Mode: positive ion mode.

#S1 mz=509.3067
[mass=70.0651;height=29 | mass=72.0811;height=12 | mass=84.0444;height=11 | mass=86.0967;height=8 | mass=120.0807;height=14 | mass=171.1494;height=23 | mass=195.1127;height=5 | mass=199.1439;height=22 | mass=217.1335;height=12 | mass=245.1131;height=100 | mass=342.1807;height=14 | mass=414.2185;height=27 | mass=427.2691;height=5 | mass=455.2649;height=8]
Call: Low-mass fragments fit 171.1494 C9H19N2O+, 72.0811 C4H10N+, 70.0651 C4H8N+. Formula: undetermined. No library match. It comes off at 5.8 min.

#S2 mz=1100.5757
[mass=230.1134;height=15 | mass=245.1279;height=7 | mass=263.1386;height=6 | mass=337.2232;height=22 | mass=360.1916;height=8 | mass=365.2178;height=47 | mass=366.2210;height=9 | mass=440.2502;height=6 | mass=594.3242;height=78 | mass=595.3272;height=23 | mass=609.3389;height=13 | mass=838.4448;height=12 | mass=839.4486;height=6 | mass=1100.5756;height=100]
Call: Ion formula C55H78N11O13+; adduct and structure open. Likely class: Carboxylic acids and derivatives. (p = 0.98). It comes off at 5.8 min.

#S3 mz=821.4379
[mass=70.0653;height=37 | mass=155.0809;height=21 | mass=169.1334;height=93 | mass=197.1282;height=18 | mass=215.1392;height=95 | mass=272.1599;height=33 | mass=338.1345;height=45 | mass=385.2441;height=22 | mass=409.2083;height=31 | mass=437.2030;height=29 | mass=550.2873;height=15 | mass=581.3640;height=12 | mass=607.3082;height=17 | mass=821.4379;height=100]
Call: Low-mass fragments fit 169.1334 C9H17N2O+, 70.0653 C4H8N+. Formula: undetermined. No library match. It comes off at 5.8 min.

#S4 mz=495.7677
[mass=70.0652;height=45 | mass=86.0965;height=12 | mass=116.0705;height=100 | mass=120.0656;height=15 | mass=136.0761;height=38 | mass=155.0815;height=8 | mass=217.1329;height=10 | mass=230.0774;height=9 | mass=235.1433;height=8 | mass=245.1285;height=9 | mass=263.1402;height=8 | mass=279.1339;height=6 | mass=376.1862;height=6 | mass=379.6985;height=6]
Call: Low-mass fragments fit 136.0761 C8H10NO+, 116.0705 C5H10NO2+, 70.0652 C4H8N+. Formula: undetermined. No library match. It comes off at 6.0 min.

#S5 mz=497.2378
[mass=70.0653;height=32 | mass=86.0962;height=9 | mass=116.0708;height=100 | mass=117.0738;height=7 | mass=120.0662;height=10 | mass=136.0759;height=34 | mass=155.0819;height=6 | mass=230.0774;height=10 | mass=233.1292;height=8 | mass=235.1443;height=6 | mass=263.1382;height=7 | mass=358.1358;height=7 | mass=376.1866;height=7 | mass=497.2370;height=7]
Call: Low-mass fragments fit 136.0759 C8H10NO+, 116.0708 C5H10NO2+, 70.0653 C4H8N+. Formula: undetermined. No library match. It comes off at 6.0 min.

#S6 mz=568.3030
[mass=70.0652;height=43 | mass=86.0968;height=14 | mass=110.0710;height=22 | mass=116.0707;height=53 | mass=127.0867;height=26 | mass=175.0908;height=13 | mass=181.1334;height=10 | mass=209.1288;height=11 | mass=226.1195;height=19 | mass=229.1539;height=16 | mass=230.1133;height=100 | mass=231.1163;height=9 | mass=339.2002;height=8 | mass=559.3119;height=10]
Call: Low-mass fragments fit 127.0867 C6H11N2O+, 116.0707 C5H10NO2+, 70.0652 C4H8N+. Formula: undetermined. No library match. It comes off at 6.1 min.

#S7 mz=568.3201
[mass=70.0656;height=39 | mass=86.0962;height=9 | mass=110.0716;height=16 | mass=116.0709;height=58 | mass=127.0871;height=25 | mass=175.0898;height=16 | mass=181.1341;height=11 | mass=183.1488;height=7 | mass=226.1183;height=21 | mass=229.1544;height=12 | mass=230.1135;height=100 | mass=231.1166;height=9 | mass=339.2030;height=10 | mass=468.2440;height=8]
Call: Low-mass fragments fit 127.0871 C6H11N2O+, 116.0709 C5H10NO2+, 70.0656 C4H8N+. Candidate ion formulas, none certain: C32H46N3O4S+ (89% of fragment height). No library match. It comes off at 6.1 min.

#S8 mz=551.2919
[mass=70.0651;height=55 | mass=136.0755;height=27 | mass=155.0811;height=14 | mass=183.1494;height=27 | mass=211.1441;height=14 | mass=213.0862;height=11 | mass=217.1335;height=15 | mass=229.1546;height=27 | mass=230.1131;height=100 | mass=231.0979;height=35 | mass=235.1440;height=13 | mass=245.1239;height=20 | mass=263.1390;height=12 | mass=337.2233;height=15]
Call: Low-mass fragments fit 136.0755 C8H10NO+, 70.0651 C4H8N+. Candidate ion formulas, none certain: C23H43N4O11+ (100% of fragment height). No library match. It comes off at 6.2 min.

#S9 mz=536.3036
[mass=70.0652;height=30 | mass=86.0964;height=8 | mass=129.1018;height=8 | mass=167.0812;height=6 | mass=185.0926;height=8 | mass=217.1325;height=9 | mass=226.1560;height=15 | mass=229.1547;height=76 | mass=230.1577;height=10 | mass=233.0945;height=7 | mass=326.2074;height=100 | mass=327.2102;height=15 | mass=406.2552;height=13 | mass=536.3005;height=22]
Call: Low-mass fragments fit 86.0964 C5H12N+, 70.0652 C4H8N+. Formula: undetermined. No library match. It comes off at 6.3 min.

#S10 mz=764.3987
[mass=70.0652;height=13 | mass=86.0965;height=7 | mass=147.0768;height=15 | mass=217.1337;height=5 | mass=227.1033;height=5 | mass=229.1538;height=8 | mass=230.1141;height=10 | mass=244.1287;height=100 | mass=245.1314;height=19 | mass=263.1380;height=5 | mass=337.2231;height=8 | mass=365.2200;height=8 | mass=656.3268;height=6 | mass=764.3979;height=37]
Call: Low-mass fragments fit 147.0768 C5H11N2O3+, 86.0965 C5H12N+, 70.0652 C4H8N+. Formula: undetermined. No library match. It comes off at 6.5 min.

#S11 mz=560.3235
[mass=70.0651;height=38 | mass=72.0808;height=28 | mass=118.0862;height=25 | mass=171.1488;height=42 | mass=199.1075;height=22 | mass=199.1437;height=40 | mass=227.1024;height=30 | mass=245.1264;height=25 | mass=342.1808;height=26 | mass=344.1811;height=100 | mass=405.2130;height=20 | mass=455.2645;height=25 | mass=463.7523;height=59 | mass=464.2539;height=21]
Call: Low-mass fragments fit 118.0862 C5H12NO2+, 72.0808 C4H10N+, 70.0651 C4H8N+. Formula: undetermined. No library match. It comes off at 6.5 min.

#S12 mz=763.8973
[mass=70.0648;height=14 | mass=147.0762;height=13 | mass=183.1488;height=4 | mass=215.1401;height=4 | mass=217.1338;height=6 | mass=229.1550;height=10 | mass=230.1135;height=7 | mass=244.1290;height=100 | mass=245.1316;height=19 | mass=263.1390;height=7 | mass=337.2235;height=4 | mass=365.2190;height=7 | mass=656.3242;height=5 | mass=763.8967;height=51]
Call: Low-mass fragments fit 147.0762 C5H11N2O3+, 70.0648 C4H8N+. Formula: undetermined. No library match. It comes off at 6.5 min.

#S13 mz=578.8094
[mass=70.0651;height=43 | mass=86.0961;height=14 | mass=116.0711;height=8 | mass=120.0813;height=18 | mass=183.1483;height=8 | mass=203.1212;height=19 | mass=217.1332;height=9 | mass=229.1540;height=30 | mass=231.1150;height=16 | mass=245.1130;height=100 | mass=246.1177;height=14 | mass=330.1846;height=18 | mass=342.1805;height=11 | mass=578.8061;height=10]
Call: Low-mass fragments fit 116.0711 C5H10NO2+, 86.0961 C5H12N+, 70.0651 C4H8N+. Formula: undetermined. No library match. It comes off at 6.7 min.

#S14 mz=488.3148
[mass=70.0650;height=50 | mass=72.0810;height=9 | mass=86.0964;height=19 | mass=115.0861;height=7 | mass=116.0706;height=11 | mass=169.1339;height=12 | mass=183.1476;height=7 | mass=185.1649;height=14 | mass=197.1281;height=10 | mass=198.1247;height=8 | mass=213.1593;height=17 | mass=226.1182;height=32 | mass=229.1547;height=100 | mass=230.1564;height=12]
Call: Low-mass fragments fit 169.1339 C9H17N2O+, 86.0964 C5H12N+, 70.0650 C4H8N+. Formula: undetermined. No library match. It comes off at 6.8 min.

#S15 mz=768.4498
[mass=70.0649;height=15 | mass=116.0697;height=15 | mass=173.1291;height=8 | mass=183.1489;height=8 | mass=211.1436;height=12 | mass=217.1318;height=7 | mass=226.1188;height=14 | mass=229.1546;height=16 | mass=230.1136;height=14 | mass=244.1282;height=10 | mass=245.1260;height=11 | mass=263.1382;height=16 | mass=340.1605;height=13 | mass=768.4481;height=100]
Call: Low-mass fragments fit 70.0649 C4H8N+. Formula: undetermined. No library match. It comes off at 6.9 min.

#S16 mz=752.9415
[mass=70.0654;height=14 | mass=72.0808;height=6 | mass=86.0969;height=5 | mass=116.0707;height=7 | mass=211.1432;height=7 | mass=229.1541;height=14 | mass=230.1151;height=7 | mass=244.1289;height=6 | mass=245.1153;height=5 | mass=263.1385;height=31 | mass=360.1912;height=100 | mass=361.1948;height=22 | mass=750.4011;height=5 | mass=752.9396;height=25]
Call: Low-mass fragments fit 116.0707 C5H10NO2+, 72.0808 C4H10N+, 70.0654 C4H8N+. Formula: undetermined. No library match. It comes off at 7.2 min.

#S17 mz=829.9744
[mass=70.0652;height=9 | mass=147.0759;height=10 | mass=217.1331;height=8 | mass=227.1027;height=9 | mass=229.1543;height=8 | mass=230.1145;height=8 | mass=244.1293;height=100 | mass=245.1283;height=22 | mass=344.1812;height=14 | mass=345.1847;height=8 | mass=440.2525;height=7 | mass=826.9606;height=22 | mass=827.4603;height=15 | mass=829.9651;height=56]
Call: Low-mass fragments fit 147.0759 C5H11N2O3+, 70.0652 C4H8N+. Formula: undetermined. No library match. It comes off at 7.2 min.

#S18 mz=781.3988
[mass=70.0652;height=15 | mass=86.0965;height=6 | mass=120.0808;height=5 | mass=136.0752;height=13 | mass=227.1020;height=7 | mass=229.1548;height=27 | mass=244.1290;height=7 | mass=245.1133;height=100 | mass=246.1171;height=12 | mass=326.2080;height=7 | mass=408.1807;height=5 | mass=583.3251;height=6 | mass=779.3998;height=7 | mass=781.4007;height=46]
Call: Low-mass fragments fit 86.0965 C5H12N+, 70.0652 C4H8N+. Formula: undetermined. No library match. It comes off at 7.2 min.

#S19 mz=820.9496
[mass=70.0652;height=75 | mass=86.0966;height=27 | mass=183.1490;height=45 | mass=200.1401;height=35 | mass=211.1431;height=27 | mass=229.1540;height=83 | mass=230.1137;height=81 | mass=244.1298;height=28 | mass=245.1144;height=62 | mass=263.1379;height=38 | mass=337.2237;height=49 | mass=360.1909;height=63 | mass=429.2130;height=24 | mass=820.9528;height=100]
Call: Low-mass fragments fit 86.0966 C5H12N+, 70.0652 C4H8N+. Formula: undetermined. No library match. It comes off at 7.2 min.

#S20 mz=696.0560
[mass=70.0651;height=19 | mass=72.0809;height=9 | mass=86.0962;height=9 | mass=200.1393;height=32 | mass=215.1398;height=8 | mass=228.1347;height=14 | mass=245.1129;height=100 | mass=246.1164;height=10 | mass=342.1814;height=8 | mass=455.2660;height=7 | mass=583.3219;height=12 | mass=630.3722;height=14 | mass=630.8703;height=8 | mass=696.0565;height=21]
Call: Low-mass fragments fit 86.0962 C5H12N+, 72.0809 C4H10N+, 70.0651 C4H8N+. Formula: undetermined. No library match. It comes off at 7.4 min.

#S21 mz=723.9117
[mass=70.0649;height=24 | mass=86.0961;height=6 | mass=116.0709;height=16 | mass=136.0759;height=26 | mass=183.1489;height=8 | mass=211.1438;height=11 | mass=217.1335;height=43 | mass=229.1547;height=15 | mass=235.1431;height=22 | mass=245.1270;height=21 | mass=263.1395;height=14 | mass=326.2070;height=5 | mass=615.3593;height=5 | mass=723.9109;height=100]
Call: Low-mass fragments fit 136.0759 C8H10NO+, 116.0709 C5H10NO2+, 70.0649 C4H8N+. Formula: undetermined. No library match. It comes off at 7.4 min.

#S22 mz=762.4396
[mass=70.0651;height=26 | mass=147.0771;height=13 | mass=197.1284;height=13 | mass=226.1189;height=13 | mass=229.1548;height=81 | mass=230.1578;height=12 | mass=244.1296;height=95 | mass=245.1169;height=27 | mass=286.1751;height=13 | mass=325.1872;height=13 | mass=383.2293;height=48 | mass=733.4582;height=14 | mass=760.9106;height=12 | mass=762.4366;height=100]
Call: Low-mass fragments fit 70.0651 C4H8N+. Formula: undetermined. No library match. It comes off at 7.4 min.

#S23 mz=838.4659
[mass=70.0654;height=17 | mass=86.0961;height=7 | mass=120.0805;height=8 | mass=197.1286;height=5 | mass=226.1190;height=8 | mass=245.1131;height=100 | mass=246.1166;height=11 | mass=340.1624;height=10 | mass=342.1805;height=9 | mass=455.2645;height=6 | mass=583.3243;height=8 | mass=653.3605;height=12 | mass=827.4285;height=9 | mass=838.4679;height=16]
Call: Low-mass fragments fit 86.0961 C5H12N+, 70.0654 C4H8N+. Formula: undetermined. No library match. It comes off at 7.5 min.

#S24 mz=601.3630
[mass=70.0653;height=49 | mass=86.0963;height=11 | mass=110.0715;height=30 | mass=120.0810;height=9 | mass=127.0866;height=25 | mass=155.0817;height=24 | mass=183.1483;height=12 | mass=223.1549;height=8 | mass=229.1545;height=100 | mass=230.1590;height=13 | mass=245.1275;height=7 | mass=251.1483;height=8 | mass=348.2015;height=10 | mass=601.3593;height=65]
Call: Low-mass fragments fit 127.0866 C6H11N2O+, 110.0715 C5H8N3+, 70.0653 C4H8N+. Formula: undetermined. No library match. It comes off at 7.6 min.

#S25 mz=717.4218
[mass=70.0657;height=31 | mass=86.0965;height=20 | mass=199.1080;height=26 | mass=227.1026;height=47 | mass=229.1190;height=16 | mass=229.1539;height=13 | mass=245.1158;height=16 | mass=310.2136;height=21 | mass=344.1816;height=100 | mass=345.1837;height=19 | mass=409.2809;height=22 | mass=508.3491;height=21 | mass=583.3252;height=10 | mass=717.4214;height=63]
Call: Low-mass fragments fit 86.0965 C5H12N+, 70.0657 C4H8N+. Formula: undetermined. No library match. It comes off at 7.7 min.

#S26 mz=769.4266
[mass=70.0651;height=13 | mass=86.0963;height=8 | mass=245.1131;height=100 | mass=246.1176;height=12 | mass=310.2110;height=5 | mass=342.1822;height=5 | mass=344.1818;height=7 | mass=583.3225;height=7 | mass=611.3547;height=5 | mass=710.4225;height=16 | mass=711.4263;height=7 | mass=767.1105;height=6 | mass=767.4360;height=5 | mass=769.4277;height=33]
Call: Low-mass fragments fit 86.0963 C5H12N+, 70.0651 C4H8N+. Formula: undetermined. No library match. It comes off at 8.0 min.

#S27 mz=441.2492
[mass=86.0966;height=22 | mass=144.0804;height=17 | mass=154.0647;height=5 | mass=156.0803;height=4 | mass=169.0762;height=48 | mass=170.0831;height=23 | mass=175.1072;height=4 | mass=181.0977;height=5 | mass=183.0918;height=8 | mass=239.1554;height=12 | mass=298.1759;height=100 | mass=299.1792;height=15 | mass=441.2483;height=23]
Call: Peaks explained: 298.1759 C14H24N3O4+, 169.0762 C11H9N2+. Likely formula C24H32N4O4 ([M+H]+, ion C24H33N4O4+). (p = 0.86). It comes off at 9.2 min.

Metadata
MS platform: impact II
Material: LB culture medium
Medium: LB
Run type: medium control
Tags: microbeMAAST, Burkholderia, Virbrio
